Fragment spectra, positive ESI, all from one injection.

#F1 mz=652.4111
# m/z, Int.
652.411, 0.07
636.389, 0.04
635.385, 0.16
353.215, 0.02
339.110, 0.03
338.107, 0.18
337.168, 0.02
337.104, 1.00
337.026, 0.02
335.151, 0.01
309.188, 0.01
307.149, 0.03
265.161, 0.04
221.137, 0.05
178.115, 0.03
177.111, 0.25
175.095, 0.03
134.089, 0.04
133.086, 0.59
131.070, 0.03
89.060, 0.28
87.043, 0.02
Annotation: Ion formula C28H62NO15+; adduct and structure open. Class: Organooxygen compounds. (p = 0.98). Retention time: 3.5 min.
Peak assignments: 652.411 C28H62NO15+ (precursor); 635.385 C28H59O15+; 265.161 C19H21O+; 221.137 C10H21O5+; 177.111 C8H17O4+; 133.086 C6H13O3+; 89.060 C4H9O2+

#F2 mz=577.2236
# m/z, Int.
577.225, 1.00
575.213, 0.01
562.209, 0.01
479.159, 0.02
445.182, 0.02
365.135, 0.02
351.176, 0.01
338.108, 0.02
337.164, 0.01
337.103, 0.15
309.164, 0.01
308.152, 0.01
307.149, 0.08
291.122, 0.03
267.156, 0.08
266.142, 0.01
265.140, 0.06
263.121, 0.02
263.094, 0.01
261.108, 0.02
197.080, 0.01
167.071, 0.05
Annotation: [M+Na]+ of C27H38O12; a weak lead is Ssioriside, COc1cc(CC(CO)C(COC2OCC(O)C(O)C2O)Cc2cc(OC)c(O)c(OC)c2)cc(OC)c1O or something close to it. Class: Lignan glycosides. Another ion of the same compound would help confirm this. (p = 0.51). Retention time: 3.5 min.
Peak assignments: 577.225 C27H38NaO12+ (precursor); 479.159 C23H27O11+; 445.182 C22H30NaO8+; 365.135 C20H22NaO5+; 351.176 C17H28NaO6+; 337.103 C18H18NaO5+; 267.156 C13H24NaO4+; 265.140 C13H22NaO4+; 263.094 C14H15O5+; 261.108 C13H18NaO4+; 167.071 C9H11O3+

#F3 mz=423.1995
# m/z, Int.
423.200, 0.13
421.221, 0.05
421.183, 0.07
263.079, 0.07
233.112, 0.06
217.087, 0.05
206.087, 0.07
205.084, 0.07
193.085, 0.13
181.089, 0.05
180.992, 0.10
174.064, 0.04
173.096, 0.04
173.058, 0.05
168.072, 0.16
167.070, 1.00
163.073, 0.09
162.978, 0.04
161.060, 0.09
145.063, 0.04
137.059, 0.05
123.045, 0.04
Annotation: Tentatively 5,5'-Dimethoxysecoisolariciresinol, COc1cc(CC(CO)C(CO)Cc2cc(OC)c(O)c(OC)c2)cc(OC)c1O (C22H30O8, [M+H]+). (p = 0.56). Retention time: 3.5 min.
Peak assignments: 423.200 C22H31O8+ (precursor); 263.079 C10H15O8+; 217.087 C13H13O3+; 205.084 C12H13O3+; 193.085 C11H13O3+; 173.058 C11H9O2+; 167.070 C9H11O3+; 161.060 C10H9O2+; 145.063 C10H9O+; 137.059 C8H9O2+; 123.045 C7H7O2+
Chance of each structure for C22H30O8 [M+H]+: 5,5'-Dimethoxysecoisolariciresinol, COc1cc(CC(CO)C(CO)Cc2cc(OC)c(O)c(OC)c2)cc(OC)c1O, p=0.56; COc1cc(CC(O)C(O)CC(O)CCc2cc(OC)c(O)c(OC)c2)ccc1O, p=0.04; none of these, p=0.40

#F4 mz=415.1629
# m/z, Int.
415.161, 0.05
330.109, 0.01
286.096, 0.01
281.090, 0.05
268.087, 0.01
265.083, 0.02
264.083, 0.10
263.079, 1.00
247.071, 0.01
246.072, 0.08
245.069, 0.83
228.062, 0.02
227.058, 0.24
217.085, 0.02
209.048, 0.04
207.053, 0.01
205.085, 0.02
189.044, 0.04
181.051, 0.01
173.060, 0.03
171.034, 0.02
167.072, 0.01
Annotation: Ion formula probably C19H27O10+. May be an in-source fragment. Much of the strong signal is not assigned to this ion. Retention time: 3.5 min.

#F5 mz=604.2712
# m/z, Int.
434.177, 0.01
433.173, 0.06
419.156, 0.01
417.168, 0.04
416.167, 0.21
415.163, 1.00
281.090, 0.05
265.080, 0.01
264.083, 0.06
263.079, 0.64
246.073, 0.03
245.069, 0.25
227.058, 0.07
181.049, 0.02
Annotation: Ion formula probably C30H39N5NaO7+. Another ion of the same compound would help confirm this. (p = 0.71). Retention time: 3.5 min.

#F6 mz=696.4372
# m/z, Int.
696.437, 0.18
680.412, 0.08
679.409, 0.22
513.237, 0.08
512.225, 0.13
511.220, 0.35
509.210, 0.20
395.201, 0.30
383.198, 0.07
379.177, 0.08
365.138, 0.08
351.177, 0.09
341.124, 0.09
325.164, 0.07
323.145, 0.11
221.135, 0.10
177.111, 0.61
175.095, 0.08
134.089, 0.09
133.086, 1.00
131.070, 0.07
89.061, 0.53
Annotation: Likely HO-PEG15-OH, OCCOCCOCCOCCOCCOCCOCCOCCOCCOCCOCCOCCOCCOCCOCCO or a close isomer (C30H62O16, [M+NH4]+). (p = 0.78). Retention time: 3.6 min.
Peak assignments: 696.437 C30H66NO16+ (precursor); 679.409 C30H63O16+; 511.220 C18H39O16+; 379.177 C20H27O7+; 341.124 C16H21O8+; 325.164 C17H25O6+; 323.145 C24H19O+; 177.111 C8H17O4+; 175.095 C8H15O4+; 133.086 C6H13O3+; 131.070 C6H11O3+; 89.061 C4H9O2+
Chance of each structure for C30H62O16 [M+NH4]+: HO-PEG15-OH, OCCOCCOCCOCCOCCOCCOCCOCCOCCOCCOCCOCCOCCOCCOCCO, p=0.42; none of these, p=0.58

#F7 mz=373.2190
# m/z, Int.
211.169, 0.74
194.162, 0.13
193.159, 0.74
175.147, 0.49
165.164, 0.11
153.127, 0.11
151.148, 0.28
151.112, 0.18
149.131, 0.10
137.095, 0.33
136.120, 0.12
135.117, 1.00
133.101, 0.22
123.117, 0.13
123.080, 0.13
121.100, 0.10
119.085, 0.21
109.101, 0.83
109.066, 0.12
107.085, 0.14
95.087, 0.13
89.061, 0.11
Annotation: Ion C19H33O7+, likely [M+H]+ of C19H32O7; structure open. Class: Fatty Acyls. (p = 0.97). Retention time: 3.6 min.
Peak assignments: 211.169 C13H23O2+; 193.159 C13H21O+; 175.147 C13H19+; 165.164 C12H21+; 153.127 C10H17O+; 151.148 C11H19+; 151.112 C10H15O+; 149.131 C11H17+; 137.095 C9H13O+; 135.117 C10H15+; 133.101 C10H13+; 123.117 C9H15+; 123.080 C8H11O+; 121.100 C9H13+; 119.085 C9H11+; 109.101 C8H13+; 109.066 C7H9O+; 107.085 C8H11+; 95.087 C7H11+; 89.061 C4H9O2+
Chance of each structure for C19H32O7 [M+H]+: CC1=CC(=O)CC(C)(C)C1CCC(C)OC1OC(CO)C(O)C(O)C1O, p=0.12; none of these, p=0.88

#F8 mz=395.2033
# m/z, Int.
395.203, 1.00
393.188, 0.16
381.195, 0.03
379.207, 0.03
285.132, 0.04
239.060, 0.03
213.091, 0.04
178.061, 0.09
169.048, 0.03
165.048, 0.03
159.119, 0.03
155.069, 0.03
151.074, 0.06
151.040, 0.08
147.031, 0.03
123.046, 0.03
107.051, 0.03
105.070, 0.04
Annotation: Ion formula C19H32NaO7+; adduct and structure open. Class: Fatty Acyls. Another ion of the same compound would help confirm this. (p = 0.98). Retention time: 3.6 min.
Peak assignments: 395.203 C19H32NaO7+ (precursor); 213.091 C14H13O2+; 151.040 C8H7O3+; 123.046 C7H7O2+; 105.070 C8H9+

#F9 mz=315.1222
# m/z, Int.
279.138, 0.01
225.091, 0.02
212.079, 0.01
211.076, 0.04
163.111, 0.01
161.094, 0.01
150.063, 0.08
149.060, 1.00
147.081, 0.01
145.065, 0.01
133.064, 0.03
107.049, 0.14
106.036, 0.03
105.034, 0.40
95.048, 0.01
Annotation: Tentatively Diethylene glycol dibenzoate, O=C(OCCOCCOC(=O)c1ccccc1)c1ccccc1 (C18H18O5, [M+H]+). (p = 0.55). Retention time: 3.6 min.
Peak assignments: 211.076 C14H11O2+; 149.060 C9H9O2+; 107.049 C7H7O+; 105.034 C7H5O+
Chance of each structure for C18H18O5 [M+H]+: Diethylene glycol dibenzoate, O=C(OCCOCCOC(=O)c1ccccc1)c1ccccc1, p=0.55; none of these, p=0.45

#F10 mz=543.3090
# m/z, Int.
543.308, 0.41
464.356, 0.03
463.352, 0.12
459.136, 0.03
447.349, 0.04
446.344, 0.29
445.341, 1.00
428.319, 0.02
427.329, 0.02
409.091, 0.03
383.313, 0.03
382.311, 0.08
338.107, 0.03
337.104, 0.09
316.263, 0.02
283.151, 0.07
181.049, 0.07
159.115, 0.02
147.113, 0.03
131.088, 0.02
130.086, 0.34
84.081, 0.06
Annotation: Precursor loses SO3 to 463.352. Small ions: 84.081 C5H10N+. Retention time: 3.6 min.

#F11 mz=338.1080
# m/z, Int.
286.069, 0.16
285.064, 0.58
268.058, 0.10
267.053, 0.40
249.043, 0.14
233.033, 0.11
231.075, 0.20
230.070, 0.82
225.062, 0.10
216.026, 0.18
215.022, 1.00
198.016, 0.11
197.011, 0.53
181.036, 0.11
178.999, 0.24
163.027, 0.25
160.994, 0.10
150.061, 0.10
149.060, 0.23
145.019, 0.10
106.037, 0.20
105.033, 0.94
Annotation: Ion formula probably C18H18NaO5+. The selected precursor is its M+1 isotope peak. Retention time: 3.7 min.

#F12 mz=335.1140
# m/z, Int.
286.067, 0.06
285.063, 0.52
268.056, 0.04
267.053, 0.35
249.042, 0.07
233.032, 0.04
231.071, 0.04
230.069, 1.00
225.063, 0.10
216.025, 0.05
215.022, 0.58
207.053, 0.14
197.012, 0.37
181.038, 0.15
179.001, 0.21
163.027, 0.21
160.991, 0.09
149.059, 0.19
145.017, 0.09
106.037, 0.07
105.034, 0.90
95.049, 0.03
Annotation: Reads as metal adduct ion. (p = 0.66). Retention time: 3.7 min.

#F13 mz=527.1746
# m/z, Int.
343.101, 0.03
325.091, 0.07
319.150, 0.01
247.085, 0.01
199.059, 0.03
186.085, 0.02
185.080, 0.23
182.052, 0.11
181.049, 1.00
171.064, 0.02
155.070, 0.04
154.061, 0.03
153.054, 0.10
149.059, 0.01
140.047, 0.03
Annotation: [M+H]+ of C24H30O13; a weak lead is COc1cc(C(=O)OCC2OC(Oc3cc(OC)c(OC)c(OC)c3)C(O)C(O)C2O)cc(OC)c1O or something close to it. Class: Tannins. (p = 0.53). Retention time: 3.8 min.
Peak assignments: 325.091 C15H17O8+; 185.080 C9H13O4+; 181.049 C9H9O4+; 155.070 C8H11O3+; 153.054 C8H9O3+
Chance of each structure for C24H30O13 [M+H]+: COc1cc(C(=O)OCC2OC(Oc3cc(OC)c(OC)c(OC)c3)C(O)C(O)C2O)cc(OC)c1O, p=0.12; COc1cc(OC)c(OC2OC(COC(=O)c3cc(OC)c(O)c(OC)c3)C(O)C(O)C2O)c(OC)c1 (in silico), p=0.04; none of these, p=0.84

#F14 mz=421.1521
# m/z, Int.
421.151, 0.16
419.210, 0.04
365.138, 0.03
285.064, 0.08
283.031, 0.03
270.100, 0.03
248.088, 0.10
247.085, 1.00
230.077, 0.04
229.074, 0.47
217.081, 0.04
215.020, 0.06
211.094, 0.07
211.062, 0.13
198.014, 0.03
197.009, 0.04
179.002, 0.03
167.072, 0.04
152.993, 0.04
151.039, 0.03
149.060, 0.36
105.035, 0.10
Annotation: Candidate ion formulas, none certain: C22H21N4O5+ (91% of fragment height); C19H25N4O5S+ (94% of fragment height). Retention time: 3.8 min.

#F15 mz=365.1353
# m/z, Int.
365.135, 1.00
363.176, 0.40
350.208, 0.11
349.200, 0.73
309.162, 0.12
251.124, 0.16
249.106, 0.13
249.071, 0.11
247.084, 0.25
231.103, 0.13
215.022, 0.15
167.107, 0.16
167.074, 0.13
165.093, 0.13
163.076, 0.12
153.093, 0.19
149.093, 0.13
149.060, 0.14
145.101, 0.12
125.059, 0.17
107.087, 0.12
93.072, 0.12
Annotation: Ion formula C20H22NaO5+; adduct and structure open. Another ion of the same compound would help confirm this. Retention time: 3.8 min.

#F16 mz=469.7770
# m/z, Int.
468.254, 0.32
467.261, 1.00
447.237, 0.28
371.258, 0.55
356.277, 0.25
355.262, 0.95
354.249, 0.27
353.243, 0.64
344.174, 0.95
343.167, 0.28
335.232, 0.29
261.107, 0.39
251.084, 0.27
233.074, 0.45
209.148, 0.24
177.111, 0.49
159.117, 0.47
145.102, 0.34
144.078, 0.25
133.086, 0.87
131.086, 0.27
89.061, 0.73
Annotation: Small ions: 145.102 C11H13+, 89.061 C4H9O2+. Commonly read as 89.061 (polyethylene glycol unit), though other structures fit. Retention time: 3.8 min.

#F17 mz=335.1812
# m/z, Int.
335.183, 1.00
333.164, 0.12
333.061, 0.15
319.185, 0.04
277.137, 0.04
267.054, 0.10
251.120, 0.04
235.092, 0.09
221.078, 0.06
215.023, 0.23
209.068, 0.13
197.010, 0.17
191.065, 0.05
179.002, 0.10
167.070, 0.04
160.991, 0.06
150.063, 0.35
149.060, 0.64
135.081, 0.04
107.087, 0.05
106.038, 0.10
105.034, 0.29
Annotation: Small ions: 107.087 C8H11+. Candidate ion formulas, none certain: C14H27N2O7+ (64% of fragment height). Retention time: 3.8 min.

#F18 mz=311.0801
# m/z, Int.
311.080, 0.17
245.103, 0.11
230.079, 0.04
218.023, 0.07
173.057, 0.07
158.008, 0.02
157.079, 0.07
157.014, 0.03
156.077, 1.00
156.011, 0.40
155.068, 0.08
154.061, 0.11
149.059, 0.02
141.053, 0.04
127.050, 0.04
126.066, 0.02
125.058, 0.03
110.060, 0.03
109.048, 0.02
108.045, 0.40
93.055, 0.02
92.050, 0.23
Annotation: Likely Sulfadimethoxine, COc1cc(NS(=O)(=O)c2ccc(N)cc2)nc(OC)n1 (C12H14N4O4S, [M+H]+). Class: Benzene and substituted derivatives. (p = 0.79). Retention time: 3.9 min.
Peak assignments: 311.080 C12H15N4O4S+ (precursor); 245.103 C12H13N4O2+; 218.023 C6H8N3O4S+ (*S(=O)(=O)Nc1cc(OC)nc(OC)n1); 173.057 C6H9N2O4+; 156.077 C6H10N3O2+ (*Nc1cc(OC)nc(OC)n1); 156.011 C6H6NO2S+ (*S(=O)(=O)c1ccc(N)cc1); 154.061 C6H8N3O2+ (*Nc1cc(OC)nc(OC)n1); 108.045 C6H6NO+; 92.050 C6H6N+ (*c1ccc(N)cc1)
Chance of each structure for C12H14N4O4S [M+H]+: Sulfadimethoxine, COc1cc(NS(=O)(=O)c2ccc(N)cc2)nc(OC)n1, p=0.79; sulphamoprine, COc1cc(OC)nc(NS(=O)(=O)c2ccc(N)cc2)n1, p=0.09; Sulfadoxine, COc1ncnc(NS(=O)(=O)c2ccc(N)cc2)c1OC, p=0.05; none of these, p=0.07

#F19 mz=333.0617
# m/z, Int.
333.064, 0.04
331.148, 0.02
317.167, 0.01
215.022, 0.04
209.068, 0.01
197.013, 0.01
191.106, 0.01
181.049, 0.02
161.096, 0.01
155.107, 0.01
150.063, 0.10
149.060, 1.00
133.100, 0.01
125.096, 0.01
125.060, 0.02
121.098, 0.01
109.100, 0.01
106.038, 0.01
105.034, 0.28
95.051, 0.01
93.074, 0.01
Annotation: Likely Sulfadimethoxine, COc1cc(NS(=O)(=O)c2ccc(N)cc2)nc(OC)n1 (C12H14N4O4S, [M+Na]+). Class: Benzene and substituted derivatives. Another ion of the same compound would help confirm this. (p = 0.74). Retention time: 3.9 min.
Peak assignments: 333.064 C12H14N4NaO4S+ (precursor); 149.060 C9H9O2+; 105.034 C7H5O+

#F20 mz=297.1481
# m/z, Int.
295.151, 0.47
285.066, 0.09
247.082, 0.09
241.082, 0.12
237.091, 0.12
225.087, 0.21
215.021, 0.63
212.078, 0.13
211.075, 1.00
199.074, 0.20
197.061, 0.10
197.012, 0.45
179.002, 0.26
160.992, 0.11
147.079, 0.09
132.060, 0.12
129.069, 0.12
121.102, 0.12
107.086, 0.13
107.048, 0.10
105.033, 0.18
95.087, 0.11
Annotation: Ion formula probably C19H21O3+. Much of the strong signal is not assigned to this ion. Retention time: 3.9 min.

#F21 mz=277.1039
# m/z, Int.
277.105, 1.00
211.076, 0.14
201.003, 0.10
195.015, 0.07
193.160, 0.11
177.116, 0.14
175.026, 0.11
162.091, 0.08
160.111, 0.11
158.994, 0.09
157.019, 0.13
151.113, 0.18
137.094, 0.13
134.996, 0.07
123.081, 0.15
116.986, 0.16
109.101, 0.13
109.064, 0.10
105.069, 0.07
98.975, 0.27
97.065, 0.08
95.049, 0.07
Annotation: Ion formula probably C13H18NaO5+. A better scan would help confirm this. Retention time: 3.9 min.

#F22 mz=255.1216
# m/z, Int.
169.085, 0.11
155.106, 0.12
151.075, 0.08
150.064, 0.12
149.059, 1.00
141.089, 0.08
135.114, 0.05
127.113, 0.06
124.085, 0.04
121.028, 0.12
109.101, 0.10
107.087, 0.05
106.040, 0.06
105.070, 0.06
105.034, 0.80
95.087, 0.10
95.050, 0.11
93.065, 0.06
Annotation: Likely 2-[2-(2-hydroxyethoxy)ethoxy]ethyl benzoate, O=C(OCCOCCOCCO)c1ccccc1 (C13H18O5, [M+H]+). Class: Benzene and substituted derivatives. (p = 0.76). Retention time: 3.9 min.
Peak assignments: 169.085 C9H13O3+; 155.106 C9H15O2+; 151.075 C9H11O2+ (*CCOC(=O)c1ccccc1); 149.059 C9H9O2+ (*CCOC(=O)c1ccccc1); 141.089 C8H13O2+; 127.113 C8H15O+; 121.028 C7H5O2+ (*OC(=O)c1ccccc1); 109.101 C8H13+; 107.087 C8H11+; 105.070 C8H9+; 105.034 C7H5O+ benzoyl; 95.087 C7H11+; 95.050 C6H7O+
Chance of each structure for C13H18O5 [M+H]+: 2-[2-(2-hydroxyethoxy)ethoxy]ethyl benzoate, O=C(OCCOCCOCCO)c1ccccc1, p=0.76; none of these, p=0.24

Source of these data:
Species: Homo sapiens
Instrument: maXis
Preparation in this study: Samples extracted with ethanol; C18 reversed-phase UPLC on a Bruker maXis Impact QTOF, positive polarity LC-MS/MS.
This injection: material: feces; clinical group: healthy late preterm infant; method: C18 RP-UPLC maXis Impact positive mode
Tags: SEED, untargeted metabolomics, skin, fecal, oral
